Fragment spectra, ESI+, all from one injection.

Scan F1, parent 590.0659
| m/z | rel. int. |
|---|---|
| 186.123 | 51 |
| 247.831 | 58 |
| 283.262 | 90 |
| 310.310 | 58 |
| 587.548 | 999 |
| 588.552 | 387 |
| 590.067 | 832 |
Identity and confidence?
Reads as inorganic or metal-containing ion. This scan alone may not settle the call. (p = 0.78). Retention time: 9.1 min.

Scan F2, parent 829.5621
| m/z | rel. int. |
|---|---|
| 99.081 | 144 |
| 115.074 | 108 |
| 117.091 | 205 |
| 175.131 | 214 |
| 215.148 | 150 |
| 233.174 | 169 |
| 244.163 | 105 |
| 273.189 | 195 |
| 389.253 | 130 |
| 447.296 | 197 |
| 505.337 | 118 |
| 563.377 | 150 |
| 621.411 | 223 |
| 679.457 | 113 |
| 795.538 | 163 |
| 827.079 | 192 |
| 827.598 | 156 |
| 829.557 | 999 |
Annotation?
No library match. No formula scored well. Small ions: 99.081 C6H11O+. Retention time: 9.0 min.

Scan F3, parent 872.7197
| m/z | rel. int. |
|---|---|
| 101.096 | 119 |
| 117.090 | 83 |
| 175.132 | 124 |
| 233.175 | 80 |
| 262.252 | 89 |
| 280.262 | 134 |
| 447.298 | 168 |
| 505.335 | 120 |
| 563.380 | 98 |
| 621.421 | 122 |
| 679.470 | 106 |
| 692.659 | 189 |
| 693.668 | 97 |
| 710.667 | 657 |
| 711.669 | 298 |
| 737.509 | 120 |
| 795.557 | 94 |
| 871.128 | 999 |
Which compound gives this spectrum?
Best ion formula, uncertain: C50H98NO10+. (p = 0.90). Retention time: 9.2 min.

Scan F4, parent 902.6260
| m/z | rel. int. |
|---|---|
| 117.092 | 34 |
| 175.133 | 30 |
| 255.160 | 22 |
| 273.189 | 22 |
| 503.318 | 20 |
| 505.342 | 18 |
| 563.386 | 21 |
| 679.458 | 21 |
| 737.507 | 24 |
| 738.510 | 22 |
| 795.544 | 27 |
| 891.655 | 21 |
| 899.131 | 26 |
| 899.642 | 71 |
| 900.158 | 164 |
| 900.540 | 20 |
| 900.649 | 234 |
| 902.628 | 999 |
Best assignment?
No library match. No formula scored well. Small ions: 117.092 C6H13O2+. Retention time: 9.3 min.

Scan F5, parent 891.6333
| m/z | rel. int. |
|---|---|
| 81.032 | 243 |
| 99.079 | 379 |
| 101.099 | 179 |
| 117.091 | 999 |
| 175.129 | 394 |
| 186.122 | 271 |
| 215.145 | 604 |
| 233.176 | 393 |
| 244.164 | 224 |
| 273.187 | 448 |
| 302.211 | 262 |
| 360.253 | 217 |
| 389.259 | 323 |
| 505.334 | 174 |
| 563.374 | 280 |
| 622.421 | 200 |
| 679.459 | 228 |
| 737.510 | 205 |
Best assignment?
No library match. No formula scored well. Retention time: 9.3 min.

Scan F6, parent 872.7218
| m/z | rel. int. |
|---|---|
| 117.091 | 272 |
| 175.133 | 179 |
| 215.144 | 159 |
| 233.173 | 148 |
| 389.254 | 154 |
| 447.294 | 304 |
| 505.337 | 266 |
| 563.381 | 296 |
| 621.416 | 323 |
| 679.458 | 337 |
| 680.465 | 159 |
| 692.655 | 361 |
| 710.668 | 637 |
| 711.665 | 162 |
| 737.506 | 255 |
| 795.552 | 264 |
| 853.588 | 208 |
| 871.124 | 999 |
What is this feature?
Best ion formula, uncertain: C50H98NO10+. Retention time: 9.2 min.

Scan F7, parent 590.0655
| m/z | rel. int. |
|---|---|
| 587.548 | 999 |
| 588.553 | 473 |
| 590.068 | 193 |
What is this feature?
Reads as inorganic or metal-containing ion. This scan alone may not settle the call. (p = 0.78). Retention time: 9.1 min.

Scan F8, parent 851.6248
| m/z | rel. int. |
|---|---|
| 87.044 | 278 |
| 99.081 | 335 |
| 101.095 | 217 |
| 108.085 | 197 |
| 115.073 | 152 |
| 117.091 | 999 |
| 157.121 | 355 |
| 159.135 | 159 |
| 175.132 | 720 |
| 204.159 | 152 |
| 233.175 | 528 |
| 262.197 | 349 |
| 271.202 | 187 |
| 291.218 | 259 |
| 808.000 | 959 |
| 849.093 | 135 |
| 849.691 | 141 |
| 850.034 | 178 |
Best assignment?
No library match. No formula scored well. Small ions: 99.081 C6H11O+, 87.044 C4H7O2+. Retention time: 9.1 min.

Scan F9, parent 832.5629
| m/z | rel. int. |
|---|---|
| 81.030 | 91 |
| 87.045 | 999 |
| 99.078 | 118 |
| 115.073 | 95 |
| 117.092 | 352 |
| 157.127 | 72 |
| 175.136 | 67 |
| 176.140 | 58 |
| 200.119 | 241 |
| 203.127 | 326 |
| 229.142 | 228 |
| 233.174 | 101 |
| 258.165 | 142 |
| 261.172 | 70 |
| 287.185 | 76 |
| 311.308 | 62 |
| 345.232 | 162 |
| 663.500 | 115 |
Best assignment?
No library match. No formula scored well. Small ions: 117.092 C6H13O2+, 87.045 C4H7O2+. Retention time: 9.2 min.

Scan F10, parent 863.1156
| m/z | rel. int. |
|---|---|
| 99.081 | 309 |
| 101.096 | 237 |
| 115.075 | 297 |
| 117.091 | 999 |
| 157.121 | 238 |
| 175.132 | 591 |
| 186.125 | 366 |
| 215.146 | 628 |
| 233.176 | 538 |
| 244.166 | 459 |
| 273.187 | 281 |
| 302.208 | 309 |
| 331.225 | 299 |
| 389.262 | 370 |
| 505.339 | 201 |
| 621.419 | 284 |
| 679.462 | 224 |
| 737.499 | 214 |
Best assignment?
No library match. No formula scored well. Small ions: 117.091 C6H13O2+, 99.081 C6H11O+. Retention time: 9.1 min.

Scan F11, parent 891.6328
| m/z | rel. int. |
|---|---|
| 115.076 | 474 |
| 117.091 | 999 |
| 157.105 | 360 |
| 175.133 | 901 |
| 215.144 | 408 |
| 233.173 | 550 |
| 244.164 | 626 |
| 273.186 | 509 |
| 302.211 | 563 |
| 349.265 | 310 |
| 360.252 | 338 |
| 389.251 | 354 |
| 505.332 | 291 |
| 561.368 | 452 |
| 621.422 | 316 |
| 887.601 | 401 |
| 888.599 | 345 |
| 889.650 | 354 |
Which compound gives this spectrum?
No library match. No formula scored well. Small ions: 115.076 C6H11O2+. Retention time: 9.2 min.

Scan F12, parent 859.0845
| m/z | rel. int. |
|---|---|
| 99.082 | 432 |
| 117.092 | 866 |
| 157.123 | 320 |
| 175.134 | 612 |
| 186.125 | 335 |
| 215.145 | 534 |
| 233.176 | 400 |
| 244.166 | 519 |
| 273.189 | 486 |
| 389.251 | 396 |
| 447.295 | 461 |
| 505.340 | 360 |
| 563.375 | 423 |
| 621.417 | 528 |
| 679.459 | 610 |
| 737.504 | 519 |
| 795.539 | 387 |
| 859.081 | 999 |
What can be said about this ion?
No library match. No formula scored well. Small ions: 157.123 C9H17O2+, 117.092 C6H13O2+. Retention time: 9.2 min.

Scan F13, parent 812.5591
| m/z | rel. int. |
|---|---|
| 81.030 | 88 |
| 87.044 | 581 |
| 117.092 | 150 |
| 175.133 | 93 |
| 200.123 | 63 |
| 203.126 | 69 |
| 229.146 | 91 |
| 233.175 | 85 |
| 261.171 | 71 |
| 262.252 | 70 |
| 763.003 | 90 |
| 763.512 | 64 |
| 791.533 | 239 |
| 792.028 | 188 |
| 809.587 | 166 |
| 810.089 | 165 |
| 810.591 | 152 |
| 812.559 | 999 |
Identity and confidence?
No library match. No formula scored well. Small ions: 117.092 C6H13O2+, 87.044 C4H7O2+. Retention time: 9.0 min.

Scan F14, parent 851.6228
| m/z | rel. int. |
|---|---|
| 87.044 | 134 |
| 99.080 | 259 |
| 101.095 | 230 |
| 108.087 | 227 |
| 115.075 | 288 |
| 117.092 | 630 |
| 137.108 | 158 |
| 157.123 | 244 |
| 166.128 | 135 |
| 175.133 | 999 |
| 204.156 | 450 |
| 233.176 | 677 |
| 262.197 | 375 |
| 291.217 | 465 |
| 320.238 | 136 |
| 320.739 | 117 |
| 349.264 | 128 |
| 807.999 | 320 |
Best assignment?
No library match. No formula scored well. Small ions: 157.123 C9H17O2+, 137.108 C8H13N2+, 117.092 C6H13O2+, 87.044 C4H7O2+. Retention time: 9.1 min.

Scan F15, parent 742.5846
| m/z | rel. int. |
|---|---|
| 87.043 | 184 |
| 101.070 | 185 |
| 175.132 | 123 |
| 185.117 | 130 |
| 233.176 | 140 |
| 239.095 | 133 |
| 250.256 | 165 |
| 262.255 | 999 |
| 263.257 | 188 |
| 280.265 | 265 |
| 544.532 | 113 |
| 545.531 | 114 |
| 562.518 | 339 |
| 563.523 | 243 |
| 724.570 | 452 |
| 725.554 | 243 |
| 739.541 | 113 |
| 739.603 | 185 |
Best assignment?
Likely the lipid HexCer 36:2;O3 (C42H79NO9, [M+H]+). (p = 0.75). Retention time: 9.0 min.

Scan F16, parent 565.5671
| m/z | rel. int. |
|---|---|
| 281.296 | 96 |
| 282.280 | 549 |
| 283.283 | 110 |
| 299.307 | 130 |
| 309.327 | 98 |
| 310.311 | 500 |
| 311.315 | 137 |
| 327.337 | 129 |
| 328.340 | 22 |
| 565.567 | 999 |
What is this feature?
[M+H]+ of C36H72N2O2; probably N-[2-(hexadecanoylamino)ethyl]octadecanamide, CCCCCCCCCCCCCCCCCC(=O)NCCNC(=O)CCCCCCCCCCCCCCC or a near isomer. Class: Fatty Acyls. (p = 0.73). Retention time: 9.0 min.
Chance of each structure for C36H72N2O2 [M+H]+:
N-[2-(hexadecanoylamino)ethyl]octadecanamide, CCCCCCCCCCCCCCCCCC(=O)NCCNC(=O)CCCCCCCCCCCCCCC (73%)
something else (27%)

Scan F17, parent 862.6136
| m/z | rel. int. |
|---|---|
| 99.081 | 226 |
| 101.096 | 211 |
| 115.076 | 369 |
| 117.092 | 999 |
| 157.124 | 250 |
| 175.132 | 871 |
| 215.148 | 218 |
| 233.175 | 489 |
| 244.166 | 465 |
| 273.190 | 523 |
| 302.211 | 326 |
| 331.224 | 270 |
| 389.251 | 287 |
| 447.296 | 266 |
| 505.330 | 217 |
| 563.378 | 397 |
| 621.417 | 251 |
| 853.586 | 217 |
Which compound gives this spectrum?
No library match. No formula scored well. Small ions: 117.092 C6H13O2+, 101.096 C6H13O+, 99.081 C6H11O+. Retention time: 9.1 min.

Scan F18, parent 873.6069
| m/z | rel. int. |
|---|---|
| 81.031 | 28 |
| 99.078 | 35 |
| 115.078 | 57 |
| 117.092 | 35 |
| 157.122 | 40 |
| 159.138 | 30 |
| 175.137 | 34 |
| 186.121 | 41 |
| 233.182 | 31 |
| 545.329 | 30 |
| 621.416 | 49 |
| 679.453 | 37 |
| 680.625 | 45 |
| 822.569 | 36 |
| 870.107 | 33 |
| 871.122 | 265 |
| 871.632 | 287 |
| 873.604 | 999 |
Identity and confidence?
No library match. No formula scored well. Small ions: 159.138 C9H19O2+, 117.092 C6H13O2+. Retention time: 9.0 min.

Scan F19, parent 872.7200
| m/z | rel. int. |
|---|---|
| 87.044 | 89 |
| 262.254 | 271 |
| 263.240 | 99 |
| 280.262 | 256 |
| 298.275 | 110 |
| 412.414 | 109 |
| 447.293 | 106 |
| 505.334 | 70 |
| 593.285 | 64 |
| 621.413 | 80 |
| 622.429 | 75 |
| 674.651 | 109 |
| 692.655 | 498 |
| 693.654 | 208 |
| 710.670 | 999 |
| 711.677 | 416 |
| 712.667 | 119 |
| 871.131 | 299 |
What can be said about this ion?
Likely the lipid HexCer 44:1;O4 (C50H97NO10, [M+H]+). (p = 0.87). Retention time: 9.3 min.

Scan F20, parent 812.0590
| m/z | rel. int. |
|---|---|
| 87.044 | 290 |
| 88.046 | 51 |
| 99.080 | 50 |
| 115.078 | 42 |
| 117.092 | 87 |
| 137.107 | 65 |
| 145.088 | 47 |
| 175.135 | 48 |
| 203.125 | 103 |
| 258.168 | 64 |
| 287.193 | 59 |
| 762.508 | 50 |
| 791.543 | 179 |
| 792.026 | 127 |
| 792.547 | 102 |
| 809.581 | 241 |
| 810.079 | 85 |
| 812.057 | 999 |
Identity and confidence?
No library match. No formula scored well. Small ions: 137.107 C8H13N2+, 87.044 C4H7O2+. Retention time: 9.1 min.

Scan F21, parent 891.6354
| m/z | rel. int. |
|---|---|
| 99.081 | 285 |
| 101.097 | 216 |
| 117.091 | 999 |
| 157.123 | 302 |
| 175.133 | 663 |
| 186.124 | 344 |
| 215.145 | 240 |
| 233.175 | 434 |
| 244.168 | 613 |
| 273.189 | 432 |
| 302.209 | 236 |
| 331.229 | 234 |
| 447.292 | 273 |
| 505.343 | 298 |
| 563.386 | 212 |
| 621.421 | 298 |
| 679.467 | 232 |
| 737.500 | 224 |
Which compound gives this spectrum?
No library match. No formula scored well. Small ions: 157.123 C9H17O2+, 99.081 C6H11O+. Retention time: 9.3 min.

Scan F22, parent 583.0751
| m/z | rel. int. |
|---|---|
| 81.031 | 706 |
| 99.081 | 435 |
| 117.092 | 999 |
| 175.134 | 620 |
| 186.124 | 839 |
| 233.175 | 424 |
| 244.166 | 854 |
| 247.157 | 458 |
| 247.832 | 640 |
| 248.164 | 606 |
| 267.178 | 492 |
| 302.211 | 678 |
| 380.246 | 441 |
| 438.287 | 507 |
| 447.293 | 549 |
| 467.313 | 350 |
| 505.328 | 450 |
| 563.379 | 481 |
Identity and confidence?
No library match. No formula scored well. Small ions: 117.092 C6H13O2+, 99.081 C6H11O+. Retention time: 9.1 min.

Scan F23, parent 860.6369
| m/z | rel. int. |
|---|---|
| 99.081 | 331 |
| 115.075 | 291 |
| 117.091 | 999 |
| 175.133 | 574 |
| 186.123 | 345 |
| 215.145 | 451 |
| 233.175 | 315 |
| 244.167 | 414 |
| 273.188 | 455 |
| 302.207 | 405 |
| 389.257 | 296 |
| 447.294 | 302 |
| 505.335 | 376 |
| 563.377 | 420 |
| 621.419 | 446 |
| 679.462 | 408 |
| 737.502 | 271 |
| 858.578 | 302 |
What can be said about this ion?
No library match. No formula scored well. Small ions: 117.091 C6H13O2+. Retention time: 9.1 min.

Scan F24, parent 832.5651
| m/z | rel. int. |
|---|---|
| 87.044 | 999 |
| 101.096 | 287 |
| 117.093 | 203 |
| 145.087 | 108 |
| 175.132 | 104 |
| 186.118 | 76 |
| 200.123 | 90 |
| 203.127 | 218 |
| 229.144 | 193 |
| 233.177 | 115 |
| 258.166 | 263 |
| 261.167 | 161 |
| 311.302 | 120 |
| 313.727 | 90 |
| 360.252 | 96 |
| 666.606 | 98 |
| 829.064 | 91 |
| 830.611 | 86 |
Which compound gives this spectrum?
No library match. No formula scored well. Small ions: 145.087 C7H13O3+, 87.044 C4H7O2+. Retention time: 9.2 min.

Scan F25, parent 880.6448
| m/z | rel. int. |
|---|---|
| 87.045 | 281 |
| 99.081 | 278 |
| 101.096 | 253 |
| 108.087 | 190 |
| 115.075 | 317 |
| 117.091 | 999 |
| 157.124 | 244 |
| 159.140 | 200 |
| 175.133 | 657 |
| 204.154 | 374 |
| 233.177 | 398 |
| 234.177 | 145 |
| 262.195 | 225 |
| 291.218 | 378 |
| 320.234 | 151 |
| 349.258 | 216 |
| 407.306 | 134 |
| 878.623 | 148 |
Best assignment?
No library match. No formula scored well. Small ions: 101.096 C6H13O+, 99.081 C6H11O+, 87.045 C4H7O2+. Retention time: 9.3 min.

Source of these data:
Organism: Homo sapiens
Mass spectrometer: maXis
Material: feces
Data set: Danone fermentation study
